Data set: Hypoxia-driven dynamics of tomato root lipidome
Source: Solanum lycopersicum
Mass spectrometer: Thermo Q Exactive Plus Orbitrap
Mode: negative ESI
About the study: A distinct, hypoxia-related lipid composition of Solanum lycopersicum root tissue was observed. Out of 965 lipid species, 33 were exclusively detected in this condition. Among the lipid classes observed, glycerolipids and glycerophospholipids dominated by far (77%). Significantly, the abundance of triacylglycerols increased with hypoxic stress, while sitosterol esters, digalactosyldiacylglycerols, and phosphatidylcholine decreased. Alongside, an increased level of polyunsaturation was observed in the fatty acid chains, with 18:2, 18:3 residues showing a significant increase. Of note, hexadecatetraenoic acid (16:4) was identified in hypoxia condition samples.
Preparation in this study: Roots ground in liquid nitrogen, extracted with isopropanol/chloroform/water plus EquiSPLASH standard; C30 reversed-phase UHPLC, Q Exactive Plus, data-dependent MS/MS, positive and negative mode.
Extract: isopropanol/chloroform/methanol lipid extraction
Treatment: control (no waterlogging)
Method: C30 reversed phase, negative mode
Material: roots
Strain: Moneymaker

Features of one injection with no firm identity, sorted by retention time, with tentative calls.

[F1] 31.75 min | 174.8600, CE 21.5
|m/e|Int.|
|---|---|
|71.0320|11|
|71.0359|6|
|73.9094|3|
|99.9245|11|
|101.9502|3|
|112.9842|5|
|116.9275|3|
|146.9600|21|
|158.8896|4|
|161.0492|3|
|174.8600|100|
Likely inorganic or metal-containing ion.

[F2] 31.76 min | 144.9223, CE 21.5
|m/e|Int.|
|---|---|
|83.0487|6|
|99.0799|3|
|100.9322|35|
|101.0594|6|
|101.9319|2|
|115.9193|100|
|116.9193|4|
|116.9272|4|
Likely inorganic or metal-containing ion.

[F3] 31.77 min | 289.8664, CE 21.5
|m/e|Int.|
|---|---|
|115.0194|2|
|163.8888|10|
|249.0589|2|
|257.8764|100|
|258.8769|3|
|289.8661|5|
Likely inorganic or metal-containing ion. A better scan would help confirm this.

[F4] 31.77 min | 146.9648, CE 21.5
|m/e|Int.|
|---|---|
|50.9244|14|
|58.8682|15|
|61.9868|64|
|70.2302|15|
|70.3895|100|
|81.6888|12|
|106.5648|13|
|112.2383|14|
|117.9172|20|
Likely inorganic or metal-containing ion. A better scan would help confirm this. The spectrum may be mixed.

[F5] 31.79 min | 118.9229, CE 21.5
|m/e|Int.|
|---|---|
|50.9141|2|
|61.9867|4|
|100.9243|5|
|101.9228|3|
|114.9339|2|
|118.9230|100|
Likely inorganic or metal-containing ion. The spectrum may be mixed.

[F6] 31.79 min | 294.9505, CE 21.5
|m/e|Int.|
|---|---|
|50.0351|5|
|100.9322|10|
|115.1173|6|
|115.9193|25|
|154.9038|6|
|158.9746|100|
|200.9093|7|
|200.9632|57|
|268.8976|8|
Likely inorganic or metal-containing ion.

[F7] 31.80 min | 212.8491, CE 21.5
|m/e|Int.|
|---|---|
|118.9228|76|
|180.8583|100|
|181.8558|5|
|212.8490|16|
Likely inorganic or metal-containing ion. The spectrum may be mixed.

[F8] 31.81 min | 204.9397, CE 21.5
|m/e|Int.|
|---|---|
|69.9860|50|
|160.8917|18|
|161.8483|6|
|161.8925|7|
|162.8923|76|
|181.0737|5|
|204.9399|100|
Likely inorganic or metal-containing ion.

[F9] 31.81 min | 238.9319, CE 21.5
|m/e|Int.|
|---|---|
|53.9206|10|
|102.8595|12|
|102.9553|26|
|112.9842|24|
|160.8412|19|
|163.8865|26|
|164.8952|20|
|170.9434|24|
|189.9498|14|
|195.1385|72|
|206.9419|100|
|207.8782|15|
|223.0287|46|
Likely inorganic or metal-containing ion.

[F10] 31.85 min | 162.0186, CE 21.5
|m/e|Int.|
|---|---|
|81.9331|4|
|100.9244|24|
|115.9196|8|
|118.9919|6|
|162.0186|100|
Likely inorganic or metal-containing ion.

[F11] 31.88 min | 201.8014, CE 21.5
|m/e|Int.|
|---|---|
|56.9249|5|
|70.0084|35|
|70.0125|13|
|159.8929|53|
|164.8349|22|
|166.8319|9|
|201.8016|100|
Likely inorganic or metal-containing ion.

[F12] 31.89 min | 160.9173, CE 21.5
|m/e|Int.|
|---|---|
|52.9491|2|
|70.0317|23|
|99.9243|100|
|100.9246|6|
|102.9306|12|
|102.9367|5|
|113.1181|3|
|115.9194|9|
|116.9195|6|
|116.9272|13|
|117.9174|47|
Likely inorganic or metal-containing ion. The spectrum may be mixed.

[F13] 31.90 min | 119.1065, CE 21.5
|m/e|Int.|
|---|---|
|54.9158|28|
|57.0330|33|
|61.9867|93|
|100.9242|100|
Likely inorganic or metal-containing ion. A better scan would help confirm this. The spectrum may be mixed.

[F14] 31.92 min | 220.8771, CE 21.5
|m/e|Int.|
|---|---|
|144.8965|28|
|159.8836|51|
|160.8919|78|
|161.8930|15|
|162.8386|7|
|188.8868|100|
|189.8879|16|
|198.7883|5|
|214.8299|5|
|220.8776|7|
Likely inorganic or metal-containing ion.

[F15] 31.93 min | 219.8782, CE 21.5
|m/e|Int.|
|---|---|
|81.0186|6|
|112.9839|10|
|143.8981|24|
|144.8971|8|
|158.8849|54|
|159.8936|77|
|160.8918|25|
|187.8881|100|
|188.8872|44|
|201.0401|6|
Likely inorganic or metal-containing ion.

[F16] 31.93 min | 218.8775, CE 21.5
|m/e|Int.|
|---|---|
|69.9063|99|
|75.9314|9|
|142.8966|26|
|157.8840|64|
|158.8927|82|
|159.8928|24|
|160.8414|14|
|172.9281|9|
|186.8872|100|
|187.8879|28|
Likely inorganic or metal-containing ion.

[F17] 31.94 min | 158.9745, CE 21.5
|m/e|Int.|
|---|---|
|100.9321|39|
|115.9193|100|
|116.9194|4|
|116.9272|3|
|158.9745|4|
Likely inorganic or metal-containing ion.

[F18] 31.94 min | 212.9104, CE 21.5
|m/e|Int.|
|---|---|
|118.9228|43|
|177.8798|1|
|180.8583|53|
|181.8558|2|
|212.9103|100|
Likely inorganic or metal-containing ion.

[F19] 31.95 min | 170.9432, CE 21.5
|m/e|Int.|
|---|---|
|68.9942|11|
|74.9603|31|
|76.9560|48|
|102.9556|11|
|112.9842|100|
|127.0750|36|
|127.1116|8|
Likely inorganic or metal-containing ion.

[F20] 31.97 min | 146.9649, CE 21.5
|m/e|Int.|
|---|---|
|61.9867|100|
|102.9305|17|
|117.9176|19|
Likely inorganic or metal-containing ion.

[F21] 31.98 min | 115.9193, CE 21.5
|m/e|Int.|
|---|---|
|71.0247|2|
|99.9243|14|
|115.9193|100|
Likely inorganic or metal-containing ion. A better scan would help confirm this.

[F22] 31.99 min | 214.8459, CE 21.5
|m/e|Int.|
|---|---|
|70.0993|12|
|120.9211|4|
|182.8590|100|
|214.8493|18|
Likely inorganic or metal-containing ion. A better scan would help confirm this. The spectrum may be mixed.

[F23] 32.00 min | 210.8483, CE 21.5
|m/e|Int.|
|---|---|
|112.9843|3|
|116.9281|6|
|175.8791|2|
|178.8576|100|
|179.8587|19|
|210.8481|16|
Likely inorganic or metal-containing ion.

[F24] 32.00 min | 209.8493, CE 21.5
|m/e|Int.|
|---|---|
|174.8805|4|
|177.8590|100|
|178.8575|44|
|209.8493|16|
Likely inorganic or metal-containing ion.

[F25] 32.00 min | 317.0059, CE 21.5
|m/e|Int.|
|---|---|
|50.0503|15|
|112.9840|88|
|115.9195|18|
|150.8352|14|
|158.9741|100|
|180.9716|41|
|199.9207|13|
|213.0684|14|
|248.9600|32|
Likely inorganic or metal-containing ion.

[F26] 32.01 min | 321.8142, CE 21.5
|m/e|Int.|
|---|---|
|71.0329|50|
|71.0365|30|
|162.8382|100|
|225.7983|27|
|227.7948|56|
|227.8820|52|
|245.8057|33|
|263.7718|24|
Likely inorganic or metal-containing ion.

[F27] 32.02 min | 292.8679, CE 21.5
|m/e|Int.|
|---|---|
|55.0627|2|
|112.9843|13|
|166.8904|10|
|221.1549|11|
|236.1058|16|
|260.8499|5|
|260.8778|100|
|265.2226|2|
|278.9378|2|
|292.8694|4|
Likely inorganic or metal-containing ion.

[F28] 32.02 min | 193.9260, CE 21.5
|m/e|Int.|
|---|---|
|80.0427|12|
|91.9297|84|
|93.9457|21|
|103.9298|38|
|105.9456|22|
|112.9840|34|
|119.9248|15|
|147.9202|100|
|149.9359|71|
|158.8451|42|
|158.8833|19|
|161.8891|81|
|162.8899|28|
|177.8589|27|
Likely inorganic or metal-containing ion. The spectrum may be mixed.

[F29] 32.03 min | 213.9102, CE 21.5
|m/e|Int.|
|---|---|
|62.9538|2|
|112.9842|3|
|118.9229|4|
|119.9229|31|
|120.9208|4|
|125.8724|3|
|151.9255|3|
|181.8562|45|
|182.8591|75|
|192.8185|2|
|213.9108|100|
Likely inorganic or metal-containing ion.
